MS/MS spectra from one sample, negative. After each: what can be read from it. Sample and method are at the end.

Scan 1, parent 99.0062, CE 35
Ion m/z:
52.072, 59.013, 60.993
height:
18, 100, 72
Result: Likely salt cluster ion: C2H4O3Na-. This scan alone may not settle the call. Confidence 0.95. The spectrum may be mixed. RT = 8.3 min

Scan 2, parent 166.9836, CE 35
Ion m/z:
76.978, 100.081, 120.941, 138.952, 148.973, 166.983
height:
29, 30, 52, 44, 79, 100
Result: Reads as inorganic or metal-containing ion. Confidence 0.65. RT = 8.3 min

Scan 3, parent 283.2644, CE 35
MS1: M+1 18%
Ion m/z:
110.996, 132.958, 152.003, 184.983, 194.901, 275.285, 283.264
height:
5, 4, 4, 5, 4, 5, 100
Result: Ion formula probably C18H35O2-. RT = 8.2 min

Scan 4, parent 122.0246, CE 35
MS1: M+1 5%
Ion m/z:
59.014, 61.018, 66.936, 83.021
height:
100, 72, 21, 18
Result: The ion is C6H4NO2-. This scan alone may not settle the call. RT = 8.3 min

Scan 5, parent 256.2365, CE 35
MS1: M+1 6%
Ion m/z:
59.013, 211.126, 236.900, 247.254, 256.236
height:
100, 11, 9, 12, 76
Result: C16H31O2-; most likely C16H32O2 as [M-H]-. No structure assigned. What was isolated is the M+1 isotope of that ion. Confidence 0.74. RT = 8.3 min

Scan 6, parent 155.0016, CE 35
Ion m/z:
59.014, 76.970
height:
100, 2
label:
C2H3O2- (CH4O3S lost), -
Result: Ion formula probably C3H7O5S-. The call may need more than this one scan. Confidence 0.79. RT = 8.2 min.
Possible structures for C3H8O5S [M-H]- (probability): 45% LLQ, O=S(=O)(O)CC(O)CO | 3% 2,2-dihydroxypropane-1-sulfonic acid, CC(O)(O)CS(=O)(=O)O | 52% something else

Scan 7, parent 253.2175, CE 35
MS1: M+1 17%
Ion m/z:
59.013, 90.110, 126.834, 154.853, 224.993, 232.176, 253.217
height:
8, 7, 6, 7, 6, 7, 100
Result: Ion formula probably C16H29O2-. RT = 8.3 min

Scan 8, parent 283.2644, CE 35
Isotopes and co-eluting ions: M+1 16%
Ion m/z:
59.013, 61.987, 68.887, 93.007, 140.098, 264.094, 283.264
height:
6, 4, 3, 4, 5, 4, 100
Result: The ion is C18H35O2-. RT = 8.3 min

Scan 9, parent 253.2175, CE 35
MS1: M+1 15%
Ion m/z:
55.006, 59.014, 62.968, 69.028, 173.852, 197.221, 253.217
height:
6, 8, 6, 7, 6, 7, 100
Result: Ion formula probably C16H29O2-. RT = 8.2 min

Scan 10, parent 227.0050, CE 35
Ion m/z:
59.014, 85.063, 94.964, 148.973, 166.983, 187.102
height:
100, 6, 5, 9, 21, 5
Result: No confident formula. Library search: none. The spectrum may be mixed. RT = 8.3 min

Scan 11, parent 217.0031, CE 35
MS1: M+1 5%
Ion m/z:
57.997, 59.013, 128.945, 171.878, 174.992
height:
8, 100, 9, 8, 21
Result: Precursor loses C2H2O to 174.992. Formula candidates: C4H11O6P2- (score 0.13, explains 63%). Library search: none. RT = 8.2 min

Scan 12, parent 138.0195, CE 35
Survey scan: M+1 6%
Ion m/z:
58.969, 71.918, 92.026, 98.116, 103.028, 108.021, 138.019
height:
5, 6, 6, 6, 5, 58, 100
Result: [M-H]- of C6H5NO3; best candidate, uncertain: 4-Nitrophenol, O=[N+]([O-])c1ccc(O)cc1. RT = 8.3 min

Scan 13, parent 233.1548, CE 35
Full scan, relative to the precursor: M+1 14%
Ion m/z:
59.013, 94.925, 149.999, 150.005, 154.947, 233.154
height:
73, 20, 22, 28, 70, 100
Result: The ion is C15H21O2-. This scan alone may not settle the call. RT = 8.3 min

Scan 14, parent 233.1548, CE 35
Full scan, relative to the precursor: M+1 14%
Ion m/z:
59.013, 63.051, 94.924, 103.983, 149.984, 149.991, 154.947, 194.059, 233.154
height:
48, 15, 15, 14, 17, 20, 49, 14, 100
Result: Ion formula probably C15H21O2-. This scan alone may not settle the call. RT = 8.2 min

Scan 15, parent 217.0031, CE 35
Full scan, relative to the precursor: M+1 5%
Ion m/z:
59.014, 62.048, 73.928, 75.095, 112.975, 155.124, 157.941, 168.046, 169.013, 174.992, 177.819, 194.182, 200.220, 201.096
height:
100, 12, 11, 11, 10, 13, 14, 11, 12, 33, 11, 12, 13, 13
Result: Precursor loses C2H2O to 174.992. No confident formula. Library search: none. RT = 8.3 min

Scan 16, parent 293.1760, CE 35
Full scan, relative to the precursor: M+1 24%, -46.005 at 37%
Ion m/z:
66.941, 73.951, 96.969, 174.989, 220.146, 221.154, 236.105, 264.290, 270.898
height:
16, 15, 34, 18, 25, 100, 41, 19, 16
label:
-, -, -, -, C14H20O2-•, C14H21O2- (C3H4O2 lost), C13H16O4-•, -, -
Result: The ion is C17H25O4-. This scan alone may not settle the call. Confidence 0.98. RT = 8.3 min

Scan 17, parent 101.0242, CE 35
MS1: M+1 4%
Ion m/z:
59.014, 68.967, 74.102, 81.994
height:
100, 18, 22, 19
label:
C2H3O2- (C2H2O lost), -, -, -
Result: Ion formula probably C4H5O3-. Confidence 0.56. RT = 8.2 min

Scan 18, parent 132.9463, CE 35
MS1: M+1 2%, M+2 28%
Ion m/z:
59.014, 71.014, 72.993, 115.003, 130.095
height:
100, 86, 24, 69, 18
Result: No confident formula. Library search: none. RT = 8.3 min

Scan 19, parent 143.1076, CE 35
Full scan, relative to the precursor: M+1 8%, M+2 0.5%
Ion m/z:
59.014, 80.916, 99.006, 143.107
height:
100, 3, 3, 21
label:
C2H3O2- (C6H12 lost), -, -, C8H15O2- precursor
Result: C8H15O2-; most likely C8H16O2 as [M-H]-. No structure assigned. Confidence 0.79. RT = 8.3 min.
Possible structures for C8H16O2 [M-H]- (probability): 33% octanoate, CCCCCCCC(=O)O | 4% Hexyl acetate, CCCCCCOC(C)=O | 63% something else

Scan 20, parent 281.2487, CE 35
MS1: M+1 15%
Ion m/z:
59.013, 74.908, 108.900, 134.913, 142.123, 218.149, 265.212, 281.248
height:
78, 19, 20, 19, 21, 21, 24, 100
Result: Ion formula probably C18H33O2-. RT = 8.3 min

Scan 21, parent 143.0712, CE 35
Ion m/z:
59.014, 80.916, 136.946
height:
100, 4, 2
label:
C2H3O2- (C5H8O lost), -, -
Result: C7H11O3-; most likely C7H12O3 as [M-H]-. No structure assigned. Confidence 0.80. The spectrum may be mixed. RT = 8.3 min

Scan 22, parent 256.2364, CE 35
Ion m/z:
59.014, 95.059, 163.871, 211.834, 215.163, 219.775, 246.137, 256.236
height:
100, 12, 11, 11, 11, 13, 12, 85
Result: C16H31O2-; most likely C16H32O2 as [M-H]-. No structure assigned. What was isolated is the M+1 isotope of that ion. Confidence 0.74. RT = 8.3 min

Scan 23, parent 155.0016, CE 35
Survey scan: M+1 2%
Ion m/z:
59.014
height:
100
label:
C2H3O2- (CH4O3S lost)
Result: Ion formula probably C3H7O5S-. The call may need more than this one scan. Confidence 0.78. RT = 8.3 min.
Possible structures for C3H8O5S [M-H]- (probability): 45% LLQ, O=S(=O)(O)CC(O)CO | 3% 2,2-dihydroxypropane-1-sulfonic acid, CC(O)(O)CS(=O)(=O)O | 52% something else

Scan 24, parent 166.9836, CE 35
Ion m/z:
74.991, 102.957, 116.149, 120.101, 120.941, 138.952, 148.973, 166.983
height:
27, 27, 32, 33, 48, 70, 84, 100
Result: Reads as inorganic or metal-containing ion. This scan alone may not settle the call. Confidence 0.78. RT = 8.2 min

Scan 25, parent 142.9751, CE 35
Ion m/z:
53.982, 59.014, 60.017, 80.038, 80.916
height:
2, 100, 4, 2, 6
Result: Ion formula probably C2H4ClO5-. Another ion of the same compound would help confirm this. Confidence 0.68. The spectrum may be mixed. RT = 8.3 min

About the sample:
Organism or sample type: Vibrio cholerae
MS platform: Thermo Fusion Orbitrap
This injection: method: hilic neg; material: bacterial cells; strain: N16961 background; factor: mutanat; sample source: Bacterial origin
Dataset: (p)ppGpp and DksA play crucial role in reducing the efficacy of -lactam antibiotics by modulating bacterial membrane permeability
